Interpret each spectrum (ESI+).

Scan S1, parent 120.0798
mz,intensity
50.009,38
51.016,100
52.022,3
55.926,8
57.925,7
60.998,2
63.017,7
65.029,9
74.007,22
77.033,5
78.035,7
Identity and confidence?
Tentative composition C8H10N+. Much of the strong signal is not assigned to this ion. Observed at 60 s.

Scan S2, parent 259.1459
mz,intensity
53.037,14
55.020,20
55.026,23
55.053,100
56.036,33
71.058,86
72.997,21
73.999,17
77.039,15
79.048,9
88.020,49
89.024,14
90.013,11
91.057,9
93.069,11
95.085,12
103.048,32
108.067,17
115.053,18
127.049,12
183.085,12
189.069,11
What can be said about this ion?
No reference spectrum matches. No confident formula. Small ions: 95.085 C7H11+, 77.039 C6H5+, 55.053 C4H7+. Observed at 70 s.

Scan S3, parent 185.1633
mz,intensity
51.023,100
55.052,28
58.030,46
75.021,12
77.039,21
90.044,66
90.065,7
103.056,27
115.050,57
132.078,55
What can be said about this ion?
Tentative composition C10H21N2O+. A better scan would help confirm this. Much of the strong signal is not assigned to this ion. Observed at 70 s.

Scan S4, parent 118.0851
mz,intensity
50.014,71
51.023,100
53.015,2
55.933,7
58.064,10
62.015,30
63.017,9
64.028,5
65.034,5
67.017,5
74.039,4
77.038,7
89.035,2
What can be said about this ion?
Tentative composition C5H12NO2+. Estimated probability 0.67. Observed at 71 s.
Peak formulas, by exact mass: 51.023: C4H3+ loss of CH9NO2; 58.064: C3H8N+ loss of C2H4O2

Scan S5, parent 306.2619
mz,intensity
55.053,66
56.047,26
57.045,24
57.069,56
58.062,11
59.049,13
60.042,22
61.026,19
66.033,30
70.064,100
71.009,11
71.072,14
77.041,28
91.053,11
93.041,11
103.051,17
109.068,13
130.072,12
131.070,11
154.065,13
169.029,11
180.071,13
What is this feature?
Tentative composition C16H36NO4+. Estimated probability 0.61. Observed at 84 s.
Peak formulas, by exact mass: 55.053: C4H7+; 57.069: C4H9+; 59.049: C3H7O+; 66.033: C4H4N+; 70.064: C4H8N+; 91.053: C7H7+; 131.070: C6H11O3+ loss of C10H25NO

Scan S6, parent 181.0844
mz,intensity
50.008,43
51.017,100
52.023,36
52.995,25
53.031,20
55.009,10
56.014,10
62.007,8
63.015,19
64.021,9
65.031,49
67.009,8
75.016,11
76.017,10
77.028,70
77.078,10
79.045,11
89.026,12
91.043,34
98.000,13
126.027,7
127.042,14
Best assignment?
Tentative composition C10H13O3+. Much of the strong signal is not assigned to this ion. Observed at 62 s.

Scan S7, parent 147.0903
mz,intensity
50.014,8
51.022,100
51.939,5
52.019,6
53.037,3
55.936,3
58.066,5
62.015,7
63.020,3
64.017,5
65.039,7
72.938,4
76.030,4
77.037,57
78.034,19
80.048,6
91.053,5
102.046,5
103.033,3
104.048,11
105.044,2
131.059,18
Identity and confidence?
Likely Dimethylbenzimidazole, Cc1cc2nc[nH]c2cc1C (C9H10N2, [M+H]+). Estimated probability 0.70. Observed at 54 s.
Peak formulas, by exact mass: 51.022: C4H3+ loss of C5H8N2; 52.019: C3H2N+ loss of C6H9N; 58.066: C3H8N+ loss of C6H3N; 64.017: C4H2N+ loss of C5H9N; 65.039: C5H5+ loss of C4H6N2; 77.037: C6H5+ phenyl; 78.034: C5H4N+ loss of C4H7N; 80.048: C5H6N+ loss of C4H5N; 91.053: C7H7+ loss of C2H4N2; 104.048: C7H6N+ loss of C2H5N; 131.059: C8H7N2+ loss of CH4
Possible structures for C9H10N2 [M+H]+ (probability): Dimethylbenzimidazole, Cc1cc2nc[nH]c2cc1C, p=70%; something else, p=30%

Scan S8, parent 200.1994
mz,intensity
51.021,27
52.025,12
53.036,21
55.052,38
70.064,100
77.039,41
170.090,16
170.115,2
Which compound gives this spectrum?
Likely formula C12H25NO ([M+H]+, ion C12H26NO+). Estimated probability 0.86. Observed at 83 s.
Peak formulas, by exact mass: 55.052: C4H7+ loss of C8H19NO; 70.064: C4H8N+ loss of C8H18O

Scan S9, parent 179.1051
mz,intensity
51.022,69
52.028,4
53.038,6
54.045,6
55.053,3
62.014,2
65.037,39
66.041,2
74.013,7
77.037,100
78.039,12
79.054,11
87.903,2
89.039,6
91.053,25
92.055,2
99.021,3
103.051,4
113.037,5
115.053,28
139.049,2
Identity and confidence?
The ion is C11H15O2+. Estimated probability 0.99. Observed at 81 s.
Peak formulas, by exact mass: 51.022: C4H3+ loss of C7H12O2; 53.038: C4H5+ loss of C7H10O2; 65.037: C5H5+ loss of C6H10O2; 79.054: C6H7+ loss of C5H8O2; 89.039: C7H5+ loss of C4H10O2; 91.053: C7H7+ loss of C4H8O2; 115.053: C9H7+ loss of C2H8O2

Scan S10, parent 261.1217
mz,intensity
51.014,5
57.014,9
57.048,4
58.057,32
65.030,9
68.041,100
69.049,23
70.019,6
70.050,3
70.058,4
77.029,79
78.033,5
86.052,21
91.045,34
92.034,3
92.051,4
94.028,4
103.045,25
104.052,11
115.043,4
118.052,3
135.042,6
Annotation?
Tentative composition C14H17N2O3+. A better scan would help confirm this. Much of the strong signal is not assigned to this ion. Observed at 59 s.

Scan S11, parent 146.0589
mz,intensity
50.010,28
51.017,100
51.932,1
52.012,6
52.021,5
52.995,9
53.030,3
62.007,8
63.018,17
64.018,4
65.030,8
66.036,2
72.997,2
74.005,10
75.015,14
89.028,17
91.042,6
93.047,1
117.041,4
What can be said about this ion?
The ion is C9H8NO+. Much of the strong signal is not assigned to this ion. Observed at 62 s.

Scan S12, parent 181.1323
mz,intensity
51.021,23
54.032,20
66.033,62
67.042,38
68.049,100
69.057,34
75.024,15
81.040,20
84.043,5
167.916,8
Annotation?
Likely formula C10H16N2O ([M+H]+, ion C10H17N2O+). Estimated probability 0.72. Observed at 57 s.
Peak formulas, by exact mass: 54.032: C3H4N+ loss of C7H13NO; 66.033: C4H4N+ loss of C6H13NO; 68.049: C4H6N+ loss of C6H11NO; 84.043: C4H6NO+ loss of C6H11N

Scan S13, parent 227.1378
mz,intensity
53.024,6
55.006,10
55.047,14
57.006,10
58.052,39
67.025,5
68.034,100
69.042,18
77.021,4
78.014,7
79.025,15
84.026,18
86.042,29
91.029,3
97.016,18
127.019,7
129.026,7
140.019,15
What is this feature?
Tentative composition C11H19N2O3+. A better scan would help confirm this. Observed at 59 s.

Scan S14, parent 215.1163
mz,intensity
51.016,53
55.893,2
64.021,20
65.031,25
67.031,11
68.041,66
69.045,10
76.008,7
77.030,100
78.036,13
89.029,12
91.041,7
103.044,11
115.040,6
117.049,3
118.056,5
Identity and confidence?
Tentative composition C13H15N2O+. A better scan would help confirm this. Much of the strong signal is not assigned to this ion. Observed at 60 s.

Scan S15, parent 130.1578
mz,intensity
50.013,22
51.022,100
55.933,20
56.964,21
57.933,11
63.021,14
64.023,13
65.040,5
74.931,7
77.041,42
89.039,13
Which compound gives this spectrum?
Tentative composition C8H20N+. A better scan would help confirm this. Much of the strong signal is not assigned to this ion. Observed at 51 s.

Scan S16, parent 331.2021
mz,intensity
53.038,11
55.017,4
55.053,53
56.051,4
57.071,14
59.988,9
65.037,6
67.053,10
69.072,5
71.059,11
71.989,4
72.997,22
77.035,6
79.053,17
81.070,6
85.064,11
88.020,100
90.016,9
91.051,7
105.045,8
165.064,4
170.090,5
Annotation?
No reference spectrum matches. No confident formula. Small ions: 81.070 C6H9+, 71.059 C3H7N2+, 55.053 C4H7+. Observed at 76 s.

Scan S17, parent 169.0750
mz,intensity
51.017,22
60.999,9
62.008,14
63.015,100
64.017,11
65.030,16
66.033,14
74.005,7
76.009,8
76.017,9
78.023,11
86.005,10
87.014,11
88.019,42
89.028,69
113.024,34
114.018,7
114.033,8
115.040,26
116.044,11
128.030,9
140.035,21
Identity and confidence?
The ion is C11H9N2+. A better scan would help confirm this. Much of the strong signal is not assigned to this ion. Observed at 63 s.

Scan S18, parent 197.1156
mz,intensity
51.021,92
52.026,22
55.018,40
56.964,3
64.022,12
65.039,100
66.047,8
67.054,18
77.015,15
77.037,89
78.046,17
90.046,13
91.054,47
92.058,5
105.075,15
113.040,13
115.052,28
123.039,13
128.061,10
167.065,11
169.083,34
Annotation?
Likely formula C11H16O3 ([M+H]+, ion C11H17O3+). Estimated probability 0.81. Observed at 82 s.
Peak formulas, by exact mass: 51.021: C4H3+ loss of C7H14O3; 55.018: C3H3O+ loss of C8H14O2; 65.039: C5H5+ loss of C6H12O3; 67.054: C5H7+ loss of C6H10O3; 77.037: C6H5+ loss of C5H12O3; 91.054: C7H7+ loss of C4H10O3

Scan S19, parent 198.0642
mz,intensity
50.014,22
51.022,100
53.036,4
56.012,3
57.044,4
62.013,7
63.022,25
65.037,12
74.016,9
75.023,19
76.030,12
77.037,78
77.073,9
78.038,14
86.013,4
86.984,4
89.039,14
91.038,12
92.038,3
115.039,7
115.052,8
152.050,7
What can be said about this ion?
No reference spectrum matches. Ranked ion formulas (unconfirmed): C11H8N3O+ (78% of fragment height). Small ions: 91.038 C3H7O3+, 89.039 C7H5+. Observed at 77 s.

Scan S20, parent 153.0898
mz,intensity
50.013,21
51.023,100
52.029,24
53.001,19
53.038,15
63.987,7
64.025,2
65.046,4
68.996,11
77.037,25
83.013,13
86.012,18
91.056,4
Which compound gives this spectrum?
Likely formula C9H12O2 ([M+H]+, ion C9H13O2+). Estimated probability 0.71. Observed at 74 s.
Peak formulas, by exact mass: 51.023: C4H3+ loss of C5H10O2; 53.001: C3HO+ loss of C6H12O; 53.038: C4H5+ loss of C5H8O2; 68.996: C3HO2+ loss of C6H12; 77.037: C6H5+ loss of C3H8O2; 83.013: C4H3O2+ loss of C5H10

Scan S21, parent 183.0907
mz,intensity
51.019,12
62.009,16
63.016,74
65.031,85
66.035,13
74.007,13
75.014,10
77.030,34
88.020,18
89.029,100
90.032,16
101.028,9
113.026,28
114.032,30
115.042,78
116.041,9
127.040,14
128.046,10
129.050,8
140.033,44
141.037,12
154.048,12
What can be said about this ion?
Tentative composition C12H11N2+. A better scan would help confirm this. Much of the strong signal is not assigned to this ion. Observed at 66 s.

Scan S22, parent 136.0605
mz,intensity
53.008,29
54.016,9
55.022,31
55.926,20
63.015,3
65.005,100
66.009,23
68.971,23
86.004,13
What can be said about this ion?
Tentative composition C5H6N5+. A better scan would help confirm this. Much of the strong signal is not assigned to this ion. Observed at 67 s.

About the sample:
Organism: Antarctic bacteria
Instrument: Agilent QTOF
Medium: CGA
Dataset: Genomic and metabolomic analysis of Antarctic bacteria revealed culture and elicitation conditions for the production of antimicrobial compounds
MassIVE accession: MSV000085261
